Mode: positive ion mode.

MsmsSpectrum(spectrum="S1", precursor=445.2809, chargeState="1+", data={275.1753: (23, "C16H23N2O2+"), 235.1439: (56, "C13H19N2O2+"), 190.1224: (69, "C12H16NO+"), 150.0913: (100, "C9H12NO+"), 124.0753: (13, "C7H10NO+"), 105.0701: (12, "C8H9+"), 98.0600: (17, "C5H8NO+"), 67.9369: 6, 55.0205: 5})
Annotation: Best ion formula, uncertain: C24H37N4O4+. Another ion of the same compound would help confirm this. Observed at 180 s.

MsmsSpectrum(spectrum="S2", precursor=316.2119, chargeState="1+", data={316.2112: (42, "C16H30NO5+ precursor"), 146.1174: (36, "C7H16NO2+"), 122.8304: 4, 113.0596: (14, "C6H9O2+"), 94.0351: 4, 89.9959: 4, 86.0964: (100, "C5H12N+"), 60.0561: 3, 55.0183: (7, "C3H3O+")})
Annotation: Ion C16H30NO5+, likely [M+H]+ of C16H29NO5; structure open. A better scan would help confirm this. Observed at 188 s.
Chance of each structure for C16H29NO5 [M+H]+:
- CC(C)CC(NC(=O)CCCCCCCCC(=O)O)C(=O)O (in silico), p=0.08
- CCC(C)C(NC(=O)CCCCCCCCC(=O)O)C(=O)O (in silico), p=0.04
- other, p=0.88

MsmsSpectrum(spectrum="S3", precursor=253.1200, chargeState="1+", data={167.0468: (100, "C5H12O4P+"), 98.9841: (33, "H4O4P+"), 69.0703: (17, "C5H9+"), 60.8940: 3})
Annotation: Best ion formula, uncertain: C10H22O5P+. Class: Organic phosphoric acids and derivatives. Observed at 198 s.
Chance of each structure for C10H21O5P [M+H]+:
- CC(C)(CO)COP1(=O)OCC(C)(C)CO1 (in silico), p=0.14
- CCC(OP1(=O)OCC(C)(C)CO1)C(C)O, p=0.07
- other, p=0.79

MsmsSpectrum(spectrum="S4", precursor=205.1311, chargeState="1+", data={205.1312: (100, "C10H18N2NaO+ precursor"), 178.1202: (82, "C9H17NNaO+"), 131.9745: 6, 113.9637: 14, 69.0572: 3, 59.9235: 3})
Annotation: Composition C10H18N2NaO+; not identified further. A better scan would help confirm this. Observed at 202 s.

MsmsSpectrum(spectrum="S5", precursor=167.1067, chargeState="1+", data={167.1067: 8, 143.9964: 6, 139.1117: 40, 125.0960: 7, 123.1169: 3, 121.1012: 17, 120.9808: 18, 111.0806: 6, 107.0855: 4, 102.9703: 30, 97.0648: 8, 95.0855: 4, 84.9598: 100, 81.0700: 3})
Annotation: Composition C10H15O2+; not identified further. Some main peaks are unassigned, so the spectrum may be mixed. Observed at 204 s.

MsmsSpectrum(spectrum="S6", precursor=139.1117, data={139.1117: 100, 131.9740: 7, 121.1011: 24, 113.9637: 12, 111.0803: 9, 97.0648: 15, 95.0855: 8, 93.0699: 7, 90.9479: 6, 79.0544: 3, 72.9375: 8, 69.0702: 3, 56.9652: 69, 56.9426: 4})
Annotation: Composition C9H15O+; not identified further. Observed at 206 s.

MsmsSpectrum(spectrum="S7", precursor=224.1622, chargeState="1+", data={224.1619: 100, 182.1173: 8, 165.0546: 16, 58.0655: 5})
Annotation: Best ion formula, uncertain: C11H23NNaO2+. Another ion of the same compound would help confirm this. Observed at 217 s.

MsmsSpectrum(spectrum="S8", precursor=222.1466, chargeState="1+", data={222.1468: (100, "C11H21NNaO2+ precursor"), 165.1171: 7, 91.0543: (7, "C7H7+"), 80.8734: 6, 72.0864: 5, 58.0655: (12, "C3H8N+")})
Annotation: Ion C11H21NNaO2+, likely [M+Na]+ of C11H21NO2; structure open. Another ion of the same compound would help confirm this. Observed at 234 s.

MsmsSpectrum(spectrum="S9", precursor=173.0808, chargeState="1+", data={150.0140: 53, 149.9403: 7, 132.0033: 5, 131.0857: 6, 126.9117: 5, 122.0193: 37, 99.0034: 7, 73.0650: (100, "C4H9O+")})
Annotation: Composition C8H13O4+; not identified further. A better scan would help confirm this. Observed at 234 s.

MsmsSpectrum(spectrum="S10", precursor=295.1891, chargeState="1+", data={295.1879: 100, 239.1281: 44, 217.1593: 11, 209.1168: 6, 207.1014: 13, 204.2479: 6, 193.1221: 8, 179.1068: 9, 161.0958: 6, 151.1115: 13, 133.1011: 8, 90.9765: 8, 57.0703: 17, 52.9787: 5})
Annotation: Small ions: 161.0958 C11H13O+, 151.1115 C10H15O+, 133.1011 C10H13+, 57.0703 C4H9+. No confident formula. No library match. Observed at 241 s.

MsmsSpectrum(spectrum="S11", precursor=168.1383, chargeState="1+", data={168.1384: (46, "C10H18NO+ precursor"), 162.8082: 2, 140.9507: 3, 112.0756: (100, "C6H10NO+"), 103.9809: 2, 102.9702: 2, 85.9632: 2, 84.9597: 12, 70.0652: 2, 69.0700: 3, 57.0704: (22, "C4H9+")})
Annotation: Ion C10H18NO+, likely [M+H]+ of C10H17NO; structure open. Observed at 241 s.

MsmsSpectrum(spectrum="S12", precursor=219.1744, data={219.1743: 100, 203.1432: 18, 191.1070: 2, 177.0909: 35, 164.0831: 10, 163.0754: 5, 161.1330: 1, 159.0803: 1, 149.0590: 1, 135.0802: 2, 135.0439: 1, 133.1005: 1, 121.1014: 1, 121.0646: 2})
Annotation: Composition C15H23O+; not identified further. Observed at 246 s.

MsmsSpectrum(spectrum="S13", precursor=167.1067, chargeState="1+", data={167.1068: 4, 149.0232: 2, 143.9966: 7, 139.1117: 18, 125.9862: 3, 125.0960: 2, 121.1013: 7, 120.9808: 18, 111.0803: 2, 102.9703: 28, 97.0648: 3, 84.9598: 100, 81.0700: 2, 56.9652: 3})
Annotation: Composition C10H15O2+; not identified further. Some main peaks are unassigned, so the spectrum may be mixed. Observed at 248 s.

MsmsSpectrum(spectrum="S14", precursor=139.1118, data={139.1117: (100, "C9H15O+ precursor"), 131.9740: 5, 121.1011: (28, "C9H13+"), 113.9636: 9, 111.0803: (12, "C7H11O+"), 97.9913: 3, 97.0648: (19, "C6H9O+"), 95.0855: (9, "C7H11+"), 93.0699: (6, "C7H9+"), 90.9477: 4, 83.0492: (3, "C5H7O+"), 72.9373: 5, 69.0701: (4, "C5H9+"), 56.9653: 57})
Annotation: Composition C9H15O+; not identified further. Observed at 249 s.

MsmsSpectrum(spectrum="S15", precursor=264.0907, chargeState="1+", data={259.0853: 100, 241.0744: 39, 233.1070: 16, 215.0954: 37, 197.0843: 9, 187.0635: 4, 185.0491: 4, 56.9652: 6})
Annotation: Reads as metal adduct ion. Observed at 254 s.

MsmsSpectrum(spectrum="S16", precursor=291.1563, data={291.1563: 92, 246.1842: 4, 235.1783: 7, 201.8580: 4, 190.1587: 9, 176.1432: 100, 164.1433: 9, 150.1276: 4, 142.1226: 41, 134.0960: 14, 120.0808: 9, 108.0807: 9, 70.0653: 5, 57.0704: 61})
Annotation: Best ion formula, uncertain: C15H24NaO4+. A better scan would help confirm this. Observed at 255 s.

MsmsSpectrum(spectrum="S17", precursor=243.0780, chargeState="1+", data={243.0779: (21, "C11H16O4P+ precursor"), 201.0305: (7, "C8H10O4P+"), 187.0155: (13, "C7H8O4P+"), 175.0153: (100, "C6H8O4P+"), 95.0489: 4, 69.0701: (22, "C5H9+")})
Annotation: Ion C11H16O4P+, likely [M+H]+ of C11H15O4P; structure open. Class: Organic phosphoric acids and derivatives. Observed at 257 s.
Chance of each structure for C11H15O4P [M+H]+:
- CC1(C)COP(=O)(Oc2ccccc2)OC1, p=0.49
- CC1(C)CCOP(=O)(Oc2ccccc2)O1, p=0.08
- CC1CC(C)OP(=O)(Oc2ccccc2)O1, p=0.03
- other, p=0.40

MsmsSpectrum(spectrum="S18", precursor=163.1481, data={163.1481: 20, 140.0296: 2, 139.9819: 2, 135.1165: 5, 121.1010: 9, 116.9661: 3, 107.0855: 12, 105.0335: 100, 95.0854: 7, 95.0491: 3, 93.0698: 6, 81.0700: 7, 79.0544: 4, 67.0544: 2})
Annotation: Best ion formula, uncertain: C12H19+. May be an in-source fragment. Some main peaks are unassigned, so the spectrum may be mixed. Observed at 261 s.

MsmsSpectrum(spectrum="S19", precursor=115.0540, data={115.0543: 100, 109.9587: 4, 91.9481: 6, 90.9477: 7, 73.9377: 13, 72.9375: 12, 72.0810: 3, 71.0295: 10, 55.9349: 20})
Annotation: Reads as inorganic or metal-containing ion. A better scan would help confirm this. Observed at 265 s.

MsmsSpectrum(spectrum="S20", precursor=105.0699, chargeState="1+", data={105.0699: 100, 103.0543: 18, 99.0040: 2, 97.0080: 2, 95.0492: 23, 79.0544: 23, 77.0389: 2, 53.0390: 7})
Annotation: Composition C8H9+; not identified further. Observed at 266 s.

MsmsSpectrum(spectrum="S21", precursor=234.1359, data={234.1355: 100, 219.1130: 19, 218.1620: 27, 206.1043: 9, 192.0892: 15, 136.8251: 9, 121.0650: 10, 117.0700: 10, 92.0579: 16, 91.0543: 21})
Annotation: Composition C18H17+; not identified further. What was isolated is the M+1 isotope of that ion. Observed at 267 s.

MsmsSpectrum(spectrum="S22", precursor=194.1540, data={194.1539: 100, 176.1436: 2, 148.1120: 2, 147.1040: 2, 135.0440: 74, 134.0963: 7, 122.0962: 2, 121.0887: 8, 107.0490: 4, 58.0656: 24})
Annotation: Composition C12H20NO+; not identified further. Observed at 272 s.

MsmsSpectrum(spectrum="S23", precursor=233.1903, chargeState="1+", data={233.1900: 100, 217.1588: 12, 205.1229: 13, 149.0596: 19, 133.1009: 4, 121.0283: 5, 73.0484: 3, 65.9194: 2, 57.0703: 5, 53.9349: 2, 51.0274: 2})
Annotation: Composition C16H25O+; not identified further. A better scan would help confirm this. Observed at 276 s.

MsmsSpectrum(spectrum="S24", precursor=319.1519, chargeState="1+", data={319.1519: (100, "C16H24NaO5+ precursor"), 275.1614: (14, "C15H24NaO3+"), 240.0706: 7, 204.0755: (15, "C10H13NaO3+•"), 179.2145: 6, 87.9913: (4, "C4HNaO+•"), 85.9792: 5})
Annotation: Best ion formula, uncertain: C16H24NaO5+. A better scan would help confirm this. Observed at 276 s.

MsmsSpectrum(spectrum="S25", precursor=279.1593, chargeState="1+", data={279.1590: (40, "C16H23O4+ precursor"), 237.1486: (39, "C14H21O3+"), 234.1362: 9, 223.0968: (59, "C12H15O4+"), 221.1173: (100, "C13H17O3+"), 219.1383: (6, "C14H19O2+"), 205.0858: (12, "C12H13O3+"), 193.0858: (26, "C11H13O3+"), 167.1070: (7, "C10H15O2+"), 149.0235: (5, "C8H5O3+"), 91.0541: (8, "C7H7+"), 80.9480: 6, 59.0496: (10, "C3H7O+"), 57.0704: (54, "C4H9+")})
Annotation: Ion C16H23O4+, likely [M+H]+ of C16H22O4; structure open. Observed at 277 s.

MsmsSpectrum(spectrum="S26", precursor=211.1693, chargeState="1+", data={193.1587: (26, "C13H21O+"), 175.1481: (66, "C13H19+"), 137.0959: (20, "C9H13O+"), 133.1009: (36, "C10H13+"), 119.0854: 36, 109.1013: (59, "C8H13+"), 97.1010: (29, "C7H13+"), 95.0856: (100, "C7H11+"), 93.0699: (23, "C7H9+"), 83.0857: (45, "C6H11+"), 81.0701: (58, "C6H9+"), 69.0703: (39, "C5H9+"), 67.0546: (31, "C5H7+"), 55.0547: (27, "C4H7+")})
Annotation: Probably FA 13:1;O, C13H24O3, as [M+H-H2O]+. Observed at 280 s.

MsmsSpectrum(spectrum="S27", precursor=283.1906, chargeState="1+", data={283.1917: (26, "C16H27O4+ precursor"), 227.1278: (100, "C12H19O4+"), 209.1170: (24, "C12H17O3+"), 171.0648: (23, "C8H11O4+"), 167.1069: (23, "C10H15O2+"), 153.1272: (7, "C10H17O+"), 153.0546: (18, "C8H9O3+"), 125.0596: (10, "C7H9O2+"), 113.0595: (8, "C6H9O2+"), 111.0443: (10, "C6H7O2+"), 97.0648: (22, "C6H9O+"), 69.0703: (7, "C5H9+"), 57.0704: (43, "C4H9+"), 56.9653: 14})
Annotation: Ion C16H27O4+, likely [M+H]+ of C16H26O4; structure open. Observed at 280 s.

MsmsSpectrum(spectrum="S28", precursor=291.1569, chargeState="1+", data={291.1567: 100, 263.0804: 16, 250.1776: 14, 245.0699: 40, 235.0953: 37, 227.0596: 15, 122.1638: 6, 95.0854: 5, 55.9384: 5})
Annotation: Mass differences fit C4H8 to 235.0953. Small ions: 95.0854 C7H11+. No confident formula. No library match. Observed at 281 s.

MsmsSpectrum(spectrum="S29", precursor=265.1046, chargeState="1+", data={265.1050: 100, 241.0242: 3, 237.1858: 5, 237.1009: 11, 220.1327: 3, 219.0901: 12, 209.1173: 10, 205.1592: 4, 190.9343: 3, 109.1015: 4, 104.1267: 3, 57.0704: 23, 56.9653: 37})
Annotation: Best ion formula, uncertain: C12H18NaO5+. A better scan would help confirm this. Observed at 282 s.

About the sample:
Source given for the study: environmental samples
Acquired on: Q Exactive
Preparation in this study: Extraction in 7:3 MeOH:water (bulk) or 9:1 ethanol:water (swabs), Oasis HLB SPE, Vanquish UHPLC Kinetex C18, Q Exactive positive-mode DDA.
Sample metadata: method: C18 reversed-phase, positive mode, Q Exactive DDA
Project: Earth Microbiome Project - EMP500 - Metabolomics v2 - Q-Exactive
